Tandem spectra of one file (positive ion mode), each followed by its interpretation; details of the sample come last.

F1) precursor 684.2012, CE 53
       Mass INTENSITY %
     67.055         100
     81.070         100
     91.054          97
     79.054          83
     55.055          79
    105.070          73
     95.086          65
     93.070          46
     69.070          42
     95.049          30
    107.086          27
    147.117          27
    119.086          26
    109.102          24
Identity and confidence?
No confident formula. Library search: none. The spectrum may be mixed. Retention time: 0.9 min.

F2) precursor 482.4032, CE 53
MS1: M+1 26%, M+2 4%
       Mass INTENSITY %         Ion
    482.405         100 C25H56NO7+ precursor
    465.380          74 C25H53O7+ (loss of NH3)
     57.070          55     C4H9+
     91.054          49     C7H7+
    105.070          45     C8H9+
     67.055          40     C5H7+
     91.951          37
     89.060          36
     55.055          35     C4H7+
     93.070          33     C7H9+
    289.852          25
     79.055          25     C6H7+
     81.070          21     C6H9+
    153.988          21
What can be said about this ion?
C25H56NO7+; most likely C25H52O7 as [M+NH4]+. No structure assigned. Likely class: Organooxygen compounds. A better scan would help confirm this. Retention time: 1.0 min.
Structure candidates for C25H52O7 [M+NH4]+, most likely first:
  CCCCCCCCCCCCCOCCOCCOCCOCCOCCOCCO: 0.39
  CC(C)CCCCCCCCCCOCCOCCOCCOCCOCCOCCO: 0.06
  none of these: 0.55

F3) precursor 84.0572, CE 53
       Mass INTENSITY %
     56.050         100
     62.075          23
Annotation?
C3H6N3+; most likely C3H5N3 as [M+H]+. No structure assigned. The spectrum may be mixed. Retention time: 2.0 min.

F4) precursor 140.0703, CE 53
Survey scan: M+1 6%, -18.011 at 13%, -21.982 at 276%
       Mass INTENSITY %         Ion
    140.071         100 C7H10NO2+ precursor
    122.060          88 C7H8NO+ (loss of H2O)
    123.844          69
     93.059          67   C6H7N+•
     60.942          54
Which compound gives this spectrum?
C7H10NO2+; most likely C7H9NO2 as [M+H]+. No structure assigned. Retention time: 2.6 min.
Structure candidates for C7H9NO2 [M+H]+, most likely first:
  Cc1cc(CO)c[n+]([O-])c1 (in silico): 0.09
  deferiprone, Cc1c(O)c(=O)ccn1C: 0.06
  none of these: 0.85

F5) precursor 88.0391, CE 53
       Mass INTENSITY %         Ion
     71.013         100 C3H3O2+ (loss of NH3)
     88.039          21 C3H6NO2+ precursor
     58.066          11
     70.065           9
     59.073           6
     60.081           4
     74.911           3
     56.025           3
Identity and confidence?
Ion formula C3H6NO2+; adduct and structure open. A better scan would help confirm this. Retention time: 4.4 min.

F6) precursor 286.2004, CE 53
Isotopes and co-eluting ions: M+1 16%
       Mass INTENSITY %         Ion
     85.029         100   C4H5O2+
    286.201          49 C15H28NO4+ precursor
     55.055          22     C4H7+
     91.951          20
    244.820          13
     80.071          12
    280.014          11
     71.999          11
     66.913          10
What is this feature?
Ion formula probably C15H28NO4+. Likely class: Fatty Acyls. Retention time: 6.8 min.

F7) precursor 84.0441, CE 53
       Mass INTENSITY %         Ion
     84.045         100 C4H6NO+ precursor
     56.050          33 C3H6N+ (loss of CO)
     55.271           3
     69.133           3
     65.656           3
     58.563           3
     61.762           3
What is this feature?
C4H6NO+; most likely C4H5NO as [M+H]+. No structure assigned. A better scan would help confirm this. The spectrum may be mixed. Retention time: 7.5 min.

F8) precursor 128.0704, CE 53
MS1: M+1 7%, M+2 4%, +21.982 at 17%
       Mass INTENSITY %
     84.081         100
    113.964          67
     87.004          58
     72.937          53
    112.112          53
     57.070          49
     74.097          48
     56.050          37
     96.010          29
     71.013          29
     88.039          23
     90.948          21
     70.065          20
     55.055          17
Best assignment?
Ion formula probably C6H10NO2+. May be an in-source fragment. Much of the strong signal is not assigned to this ion. Retention time: 7.8 min.

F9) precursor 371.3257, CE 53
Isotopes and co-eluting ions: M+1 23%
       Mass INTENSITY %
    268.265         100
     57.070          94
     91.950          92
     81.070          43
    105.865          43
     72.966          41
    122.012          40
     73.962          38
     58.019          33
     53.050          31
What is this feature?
Ion formula probably C21H43N2O3+. Much of the strong signal is not assigned to this ion. Retention time: 7.9 min.

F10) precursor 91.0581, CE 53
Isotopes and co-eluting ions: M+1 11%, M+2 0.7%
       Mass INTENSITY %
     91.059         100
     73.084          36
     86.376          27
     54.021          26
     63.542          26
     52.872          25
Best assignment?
Ion formula probably C3H8NO2+. The selected precursor is its M+1 isotope peak. Retention time: 11.3 min.

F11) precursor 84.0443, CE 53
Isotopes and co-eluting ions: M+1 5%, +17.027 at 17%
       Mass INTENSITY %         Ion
     84.045         100 C4H6NO+ precursor
     56.050          60 C3H6N+ (loss of CO)
Identity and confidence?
Ion formula C4H6NO+; adduct and structure open. A better scan would help confirm this. Retention time: 12.0 min.
Structure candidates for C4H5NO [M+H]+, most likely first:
  3-methylideneazetidin-2-one, C=C1CNC1=O: 0.11
  3-methyl-1,2-oxazole, Cc1ccon1: 0.04
  none of these: 0.85

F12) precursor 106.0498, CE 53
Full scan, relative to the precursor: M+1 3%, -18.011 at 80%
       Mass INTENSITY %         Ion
     60.045         100 C2H6NO+ (loss of CH2O2)
     61.996           9
     52.132           8
     54.622           8
Annotation?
[M+H]+ of C3H7NO3, probably SERINE, NC(CO)C(=O)O. Likely class: Carboxylic acids and derivatives. A better scan would help confirm this. Retention time: 12.5 min.
Structure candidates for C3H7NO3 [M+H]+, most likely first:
  SERINE, NC(CO)C(=O)O: 0.86
  none of these: 0.14

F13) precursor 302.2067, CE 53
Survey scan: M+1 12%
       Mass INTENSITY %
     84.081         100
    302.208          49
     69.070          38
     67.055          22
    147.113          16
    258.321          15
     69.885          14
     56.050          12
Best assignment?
Tentative formulas, best first: C14H28N3O4+ (score 0.88, explains 79%). If right, neutral C14H27N3O4, [M+H]+. Under C14H28N3O4+: peaks explained: 147.113 C6H15N2O2+, 84.081 C5H10N+, 69.070 C5H9+, 67.055 C5H7+, 56.050 C3H6N+. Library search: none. Retention time: 12.6 min.

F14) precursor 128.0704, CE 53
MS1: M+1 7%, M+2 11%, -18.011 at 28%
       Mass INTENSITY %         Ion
     82.065         100 C5H8N+ (loss of CH2O2)
    128.071          72 C6H10NO2+ precursor
     55.055          36 C4H7+ (loss of C2H3NO2)
     67.042          24
     80.050          21 C5H6N+ (loss of CH4O2)
What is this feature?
C6H10NO2+; most likely C6H9NO2 as [M+H]+. No structure assigned. Retention time: 12.6 min.
Structure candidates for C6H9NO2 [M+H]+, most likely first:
  2,3,4,5-tetrahydropyridine-2-carboxylic acid, O=C(O)C1CCCC=N1: 0.07
  4-methyl-2-pyrroline-5-carboxylic acid, CC1C=CNC1C(=O)O: 0.04
  none of these: 0.89

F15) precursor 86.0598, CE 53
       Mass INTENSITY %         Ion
     86.060         100 C4H8NO+ precursor
     71.073          91
     58.066          40 C3H8N+ (loss of CO)
     56.050          35 C3H6N+ (loss of CH2O)
     57.058          19
Best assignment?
C4H8NO+; most likely C4H7NO as [M+H]+. No structure assigned. The spectrum may be mixed. Retention time: 13.8 min.
Structure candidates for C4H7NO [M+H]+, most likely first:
  2-Pyrrolidinone, OC1=NCCC1: 0.13
  1-(aziridin-1-yl)ethanone, CC(=O)N1CC1: 0.04
  none of these: 0.83

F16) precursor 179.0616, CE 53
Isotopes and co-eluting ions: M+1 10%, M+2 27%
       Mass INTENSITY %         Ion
    125.016         100 C7H6Cl+ (loss of C4H6)
    179.064          20 C11H12Cl+ precursor
     89.039          13 C7H5+ (loss of C4H7Cl)
     55.935           8
    129.070           7 C10H9+ (loss of CH3Cl)
     80.872           7
What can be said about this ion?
Ion formula probably C11H12Cl+. Retention time: 14.2 min.
Structure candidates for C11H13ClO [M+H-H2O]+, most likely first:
  1-(4-chlorophenyl)cyclopentan-1-ol, OC1(c2ccc(Cl)cc2)CCCC1: 0.13
  1-(2-chlorophenyl)cyclopentan-1-ol, OC1(c2ccccc2Cl)CCCC1: 0.06
  none of these: 0.81

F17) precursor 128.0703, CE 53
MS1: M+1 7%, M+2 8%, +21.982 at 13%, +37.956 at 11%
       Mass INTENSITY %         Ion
     82.065         100 C5H8N+ (loss of CH2O2)
    128.071          82 C6H10NO2+ precursor
     55.055          43 C4H7+ (loss of C2H3NO2)
     67.042          30
     58.029          17 C2H4NO+ (loss of C4H6O)
What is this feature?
C6H10NO2+; most likely C6H9NO2 as [M+H]+. No structure assigned. Retention time: 14.2 min.
Structure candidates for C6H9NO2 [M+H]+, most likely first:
  4-methyl-2-pyrroline-5-carboxylic acid, CC1C=CNC1C(=O)O: 0.06
  2,3,4,5-tetrahydropyridine-2-carboxylic acid, O=C(O)C1CCCC=N1: 0.04
  none of these: 0.90

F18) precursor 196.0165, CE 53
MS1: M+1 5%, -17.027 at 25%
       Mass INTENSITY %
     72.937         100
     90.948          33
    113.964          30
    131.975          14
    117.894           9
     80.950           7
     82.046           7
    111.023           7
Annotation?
Likely inorganic or metal-containing ion. Retention time: 14.5 min.

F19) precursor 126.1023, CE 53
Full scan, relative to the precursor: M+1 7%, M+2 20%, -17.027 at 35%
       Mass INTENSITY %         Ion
     96.068         100
    126.103          95 C6H12N3+ precursor
    109.076          88 C6H9N2+ (loss of NH3)
     95.061          57 C5H7N2+ (loss of CH5N)
     97.077          41 C5H9N2+ (loss of CH3N)
     77.951          19
    109.070          16
Annotation?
[M+H]+ of C6H11N3; best candidate, uncertain: 3-methylhistamine, Cn1cncc1CCN. Likely class: Azoles. Retention time: 16.6 min.
Structure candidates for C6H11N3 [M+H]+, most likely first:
  3-methylhistamine, Cn1cncc1CCN: 0.56
  1-Methylhistamine, Cn1cnc(CCN)c1: 0.05
  none of these: 0.39

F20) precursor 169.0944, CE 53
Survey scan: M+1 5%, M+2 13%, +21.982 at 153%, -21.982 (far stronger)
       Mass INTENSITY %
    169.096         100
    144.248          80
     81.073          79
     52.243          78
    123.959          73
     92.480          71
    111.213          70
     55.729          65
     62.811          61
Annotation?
Ion formula C6H14N2NaO2+; adduct and structure open. This ion alone may not settle the call. Much of the strong signal is not assigned to this ion. Retention time: 16.9 min.

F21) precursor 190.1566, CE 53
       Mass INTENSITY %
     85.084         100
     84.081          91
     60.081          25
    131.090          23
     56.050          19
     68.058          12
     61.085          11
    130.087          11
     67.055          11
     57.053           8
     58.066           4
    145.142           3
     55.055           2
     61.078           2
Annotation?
No confident formula. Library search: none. The spectrum may be mixed. Retention time: 17.3 min.

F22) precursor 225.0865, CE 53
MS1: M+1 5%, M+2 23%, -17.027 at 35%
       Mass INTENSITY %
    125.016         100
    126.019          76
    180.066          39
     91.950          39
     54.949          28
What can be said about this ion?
Ion formula C12H15ClNO+; adduct and structure open. The selected precursor is its M+1 isotope peak. Retention time: 18.0 min.

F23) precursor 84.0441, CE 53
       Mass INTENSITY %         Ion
     84.045         100 C4H6NO+ precursor
     56.050          57 C3H6N+ (loss of CO)
     74.096           8
     74.061           8
     71.008           7
Annotation?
C4H6NO+; most likely C4H5NO as [M+H]+. No structure assigned. The spectrum may be mixed. Retention time: 21.1 min.

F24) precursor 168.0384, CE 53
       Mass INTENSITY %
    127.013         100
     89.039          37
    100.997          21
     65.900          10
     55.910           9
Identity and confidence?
Ion formula C9H9ClN+; adduct and structure open. The selected precursor is its M+2 isotope peak. The spectrum may be mixed. Retention time: 23.8 min.

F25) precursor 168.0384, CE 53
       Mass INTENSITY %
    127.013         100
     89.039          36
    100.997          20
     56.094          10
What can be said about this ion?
Ion formula C9H9ClN+; adduct and structure open. The selected precursor is its M+2 isotope peak. The spectrum may be mixed. Retention time: 26.3 min.

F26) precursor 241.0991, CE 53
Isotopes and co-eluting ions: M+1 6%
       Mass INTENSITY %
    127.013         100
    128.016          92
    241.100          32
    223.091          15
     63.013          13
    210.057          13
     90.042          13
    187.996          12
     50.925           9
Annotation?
Mass differences fit H2O to 223.091, CH5N to 210.057. No confident formula. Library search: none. Retention time: 26.5 min.

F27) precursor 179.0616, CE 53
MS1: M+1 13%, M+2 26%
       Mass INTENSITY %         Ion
    125.016         100 C7H6Cl+ (loss of C4H6)
    179.064          30 C11H12Cl+ precursor
     89.039          16 C7H5+ (loss of C4H7Cl)
    161.131          15
     91.952          12
     76.925          11
     62.086          10
     56.042          10
Annotation?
Ion formula C11H12Cl+; adduct and structure open. Likely class: Benzene and substituted derivatives. A better scan would help confirm this. Retention time: 27.2 min.
Structure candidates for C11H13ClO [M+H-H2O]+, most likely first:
  1-(2-chlorophenyl)cyclopentan-1-ol, OC1(c2ccccc2Cl)CCCC1: 0.05
  (2-chlorophenyl)-cyclobutylmethanol, OC(c1ccccc1Cl)C1CCC1: 0.04
  1-[(2-chlorophenyl)methyl]cyclobutan-1-ol, OC1(Cc2ccccc2Cl)CCC1: 0.03
  (4-chlorophenyl)-cyclobutylmethanol, OC(c1ccc(Cl)cc1)C1CCC1: 0.03
  none of these: 0.85

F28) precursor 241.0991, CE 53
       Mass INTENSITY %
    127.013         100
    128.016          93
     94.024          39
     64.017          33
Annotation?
Ion formula probably C11H15N2O4+. The selected precursor is its M+2 isotope peak. Retention time: 29.2 min.

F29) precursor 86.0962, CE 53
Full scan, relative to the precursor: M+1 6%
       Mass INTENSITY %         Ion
     71.073         100
     86.097          65 C5H12N+ precursor
     56.050          36 C3H6N+ (loss of C2H6)
     58.066          13 C3H8N+ (loss of C2H4)
     70.065           6 C4H8N+ (loss of CH4)
     68.050           4
Identity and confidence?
Ion formula C5H12N+; adduct and structure open. A better scan would help confirm this. Retention time: 29.6 min.

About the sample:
Species: Rattus norvegicus
Acquired on: Thermo Q Exactive Orbitrap
Dose: 15 mg/kg/day
Health: control (group housed)
Time: 3 weeks treatment
Treatment: fluoxetine
Material: serum
Sample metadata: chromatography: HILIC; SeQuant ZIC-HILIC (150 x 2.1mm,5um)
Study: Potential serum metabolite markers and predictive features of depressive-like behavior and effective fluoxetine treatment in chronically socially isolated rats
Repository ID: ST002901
